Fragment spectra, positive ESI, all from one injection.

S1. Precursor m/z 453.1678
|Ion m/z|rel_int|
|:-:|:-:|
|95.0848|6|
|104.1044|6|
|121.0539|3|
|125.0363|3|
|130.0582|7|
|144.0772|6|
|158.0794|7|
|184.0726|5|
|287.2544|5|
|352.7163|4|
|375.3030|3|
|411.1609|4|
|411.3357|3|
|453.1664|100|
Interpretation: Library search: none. No formula scored well. Low-mass fragments fit 95.0848 C7H11+. tR 95 s.

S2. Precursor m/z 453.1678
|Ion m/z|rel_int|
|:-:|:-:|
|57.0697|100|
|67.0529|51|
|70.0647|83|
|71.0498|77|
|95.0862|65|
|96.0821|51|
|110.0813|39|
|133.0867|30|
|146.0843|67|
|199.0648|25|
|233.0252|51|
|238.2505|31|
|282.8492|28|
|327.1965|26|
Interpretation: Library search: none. No formula scored well. Low-mass fragments fit 133.0867 C6H13O3+, 95.0862 C7H11+, 71.0498 C4H7O+, 70.0647 C4H8N+, 57.0697 C4H9+. Commonly read as 133.0867 (polyethylene glycol unit), 70.0647 (proline immonium), though other structures fit. tR 95 s.

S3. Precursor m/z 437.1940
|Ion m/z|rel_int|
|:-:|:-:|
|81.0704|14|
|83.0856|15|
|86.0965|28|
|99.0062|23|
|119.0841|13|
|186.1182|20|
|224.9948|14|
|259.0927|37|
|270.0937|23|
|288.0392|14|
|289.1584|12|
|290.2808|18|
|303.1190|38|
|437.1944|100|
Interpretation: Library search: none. No formula scored well. Low-mass fragments fit 86.0965 C5H12N+, 83.0856 C6H11+, 81.0704 C6H9+. Commonly read as 86.0965 (leucine or isoleucine immonium), though other structures fit. tR 96 s.

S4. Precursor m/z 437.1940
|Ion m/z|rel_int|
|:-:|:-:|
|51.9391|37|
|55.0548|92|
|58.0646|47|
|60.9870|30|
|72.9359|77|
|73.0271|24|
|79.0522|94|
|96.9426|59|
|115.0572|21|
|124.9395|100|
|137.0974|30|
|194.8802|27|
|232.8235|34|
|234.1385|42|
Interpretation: Best ion formula, uncertain: C24H30NaO6+. A better scan would help confirm this. Some main peaks are unassigned, so the spectrum may be mixed. tR 96 s.

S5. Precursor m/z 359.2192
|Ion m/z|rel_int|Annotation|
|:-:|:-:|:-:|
|51.0230|22|C4H3+|
|55.0540|48|C4H7+|
|57.0333|23|C3H5O+|
|57.0698|20|C4H9+|
|67.0545|100|C5H7+|
|68.0576|17||
|77.0393|72|C6H5+|
|79.0541|88|C6H7+|
|81.0702|34|C6H9+|
|91.0543|76|C7H7+|
|95.0844|23||
|107.0851|28|C8H11+|
|111.9527|18||
|131.0071|22||
Interpretation: Likely formula C20H32O4 ([M+Na]+, ion C20H32NaO4+). tR 97 s.
Candidates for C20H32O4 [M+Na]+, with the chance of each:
- PGB1, CCCCCC(O)C=CC1=C(CCCCCCC(=O)O)C(=O)CC1, p=0.30
- none of these, p=0.70

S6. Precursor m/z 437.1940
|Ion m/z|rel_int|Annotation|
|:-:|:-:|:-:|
|71.0496|40|C4H7O+|
|71.0835|30||
|123.1168|100|C9H15+|
|138.0717|45||
|157.0617|66|C9H10NaO+|
|170.0493|36||
|183.1169|99|C14H15+|
|188.9406|37||
|226.1567|43||
|253.1922|75||
|291.1735|55|C21H23O+|
|303.1190|78|C15H20NaO5+|
|357.1723|27||
|437.1959|64|precursor|
Interpretation: [M+Na]+ of C24H30O6; best candidate, uncertain: Eplerenone, COC(=O)C1CC2=CC(=O)CCC2(C)C23OC2CC2(C)C(CCC24CCC(=O)O4)C13. A better scan would help confirm this. tR 98 s.
Candidates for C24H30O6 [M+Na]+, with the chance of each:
- Eplerenone, COC(=O)C1CC2=CC(=O)CCC2(C)C23OC2CC2(C)C(CCC24CCC(=O)O4)C13, p=0.51
- none of these, p=0.49

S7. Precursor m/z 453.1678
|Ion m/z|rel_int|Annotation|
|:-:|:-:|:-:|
|55.0547|76|C4H7+|
|73.0639|100|C4H9O+|
|87.0438|94|C4H7O2+|
|97.0629|38||
|109.0992|56||
|119.0847|58|C9H11+|
|128.1053|26||
|151.1471|54|C11H19+|
|153.1155|51||
|213.1248|48|C10H22KO2+|
|250.8707|95||
|329.7914|35||
|384.2148|26||
|412.1693|31||
Interpretation: Best ion formula, uncertain: C24H30KO6+. A better scan would help confirm this. tR 99 s.
Candidates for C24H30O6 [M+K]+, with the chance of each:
- Eplerenone, COC(=O)C1CC2=CC(=O)CCC2(C)C23OC2CC2(C)C(CCC24CCC(=O)O4)C13, p=0.10
- none of these, p=0.90

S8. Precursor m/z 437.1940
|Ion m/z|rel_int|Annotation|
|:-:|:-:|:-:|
|55.0533|36|C4H7+|
|59.0490|40|C3H7O+|
|70.0730|44||
|104.1084|32||
|119.0848|26|C9H11+|
|136.0748|32||
|146.9787|41||
|201.0861|23||
|259.0933|20|C13H16NaO4+|
|303.1223|100|C17H19O5+|
|304.1229|36||
|395.3079|17||
|403.7264|17||
|437.1882|25|precursor|
Interpretation: Likely formula C24H30O6 ([M+Na]+, ion C24H30NaO6+). A better scan would help confirm this. tR 99 s.
Candidates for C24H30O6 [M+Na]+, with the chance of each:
- Dimethyldibenzylidene sorbitol, Cc1ccc(C2OC3COC(c4ccc(C)c(C)c4)OC3C(C(O)CO)O2)cc1C, p=0.21
- CCc1ccc(C2OC3COC(c4ccc(CC)cc4)OC3C(C(O)CO)O2)cc1, p=0.05
- Cc1ccc(C2OC3COC(c4ccc(C)cc4C)OC3C(C(O)CO)O2)c(C)c1, p=0.04
- Cc1ccc(C2OCC(C3OC(c4ccc(C)c(C)c4)OC3C(O)CO)O2)cc1C, p=0.04
- none of these, p=0.66

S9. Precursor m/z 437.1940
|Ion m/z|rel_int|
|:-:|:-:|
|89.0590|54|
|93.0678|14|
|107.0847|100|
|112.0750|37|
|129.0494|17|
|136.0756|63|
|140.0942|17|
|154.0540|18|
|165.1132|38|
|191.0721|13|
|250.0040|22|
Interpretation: Best ion formula, uncertain: C24H30NaO6+. A better scan would help confirm this. tR 100 s.

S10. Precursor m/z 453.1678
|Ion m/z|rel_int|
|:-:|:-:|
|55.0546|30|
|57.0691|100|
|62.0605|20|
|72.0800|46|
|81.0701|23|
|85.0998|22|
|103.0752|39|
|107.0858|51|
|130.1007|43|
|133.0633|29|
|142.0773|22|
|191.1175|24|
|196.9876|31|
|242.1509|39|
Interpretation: Best ion formula, uncertain: C24H30KO6+. A better scan would help confirm this. tR 100 s.

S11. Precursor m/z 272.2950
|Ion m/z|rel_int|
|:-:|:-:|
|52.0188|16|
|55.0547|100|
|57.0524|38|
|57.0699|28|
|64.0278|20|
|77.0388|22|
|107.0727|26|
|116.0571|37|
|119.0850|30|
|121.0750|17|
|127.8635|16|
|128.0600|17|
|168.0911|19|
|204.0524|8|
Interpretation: The ion is C17H38NO+. A better scan would help confirm this. tR 100 s.

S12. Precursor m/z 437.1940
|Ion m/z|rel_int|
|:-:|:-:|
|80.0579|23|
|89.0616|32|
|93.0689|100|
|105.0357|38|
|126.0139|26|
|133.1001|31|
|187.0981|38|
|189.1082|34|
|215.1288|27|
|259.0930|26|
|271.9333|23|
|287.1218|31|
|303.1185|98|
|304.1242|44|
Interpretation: Best ion formula, uncertain: C24H30NaO6+. A better scan would help confirm this. tR 101 s.

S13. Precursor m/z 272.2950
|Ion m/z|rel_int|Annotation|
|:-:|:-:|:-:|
|55.0542|100|C4H7+|
|57.0693|65|C4H9+|
|69.0703|17|C5H9+|
|81.0459|13||
|88.0748|16|C4H10NO+|
|93.0677|16||
|94.0704|19||
|119.0238|13||
|119.0841|15||
|141.0685|10||
|143.0858|26||
|145.0652|27||
|156.0936|26||
|185.1340|13||
Interpretation: Best ion formula, uncertain: C17H38NO+. tR 101 s.
Candidates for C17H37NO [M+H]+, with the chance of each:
- 2-aminoheptadecan-1-ol, CCCCCCCCCCCCCCCC(N)CO, p=0.07
- none of these, p=0.93

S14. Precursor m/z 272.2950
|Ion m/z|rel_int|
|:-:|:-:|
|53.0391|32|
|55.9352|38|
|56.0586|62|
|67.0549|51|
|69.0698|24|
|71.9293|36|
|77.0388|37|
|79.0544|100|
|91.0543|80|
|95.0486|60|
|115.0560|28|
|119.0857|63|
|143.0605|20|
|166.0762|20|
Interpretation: The ion is C17H38NO+. A better scan would help confirm this. tR 101 s.

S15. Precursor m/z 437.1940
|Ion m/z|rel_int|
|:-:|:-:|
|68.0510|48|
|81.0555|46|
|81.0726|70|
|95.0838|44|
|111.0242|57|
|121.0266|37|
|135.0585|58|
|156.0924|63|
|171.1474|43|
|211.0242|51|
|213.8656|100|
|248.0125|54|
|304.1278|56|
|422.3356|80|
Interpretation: Best ion formula, uncertain: C24H30NaO6+. A better scan would help confirm this. Some main peaks are unassigned, so the spectrum may be mixed. tR 102 s.

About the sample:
Organism or sample type: Tunicata
Mass spectrometer: 6545 Q-TOF LC/MS
Preparation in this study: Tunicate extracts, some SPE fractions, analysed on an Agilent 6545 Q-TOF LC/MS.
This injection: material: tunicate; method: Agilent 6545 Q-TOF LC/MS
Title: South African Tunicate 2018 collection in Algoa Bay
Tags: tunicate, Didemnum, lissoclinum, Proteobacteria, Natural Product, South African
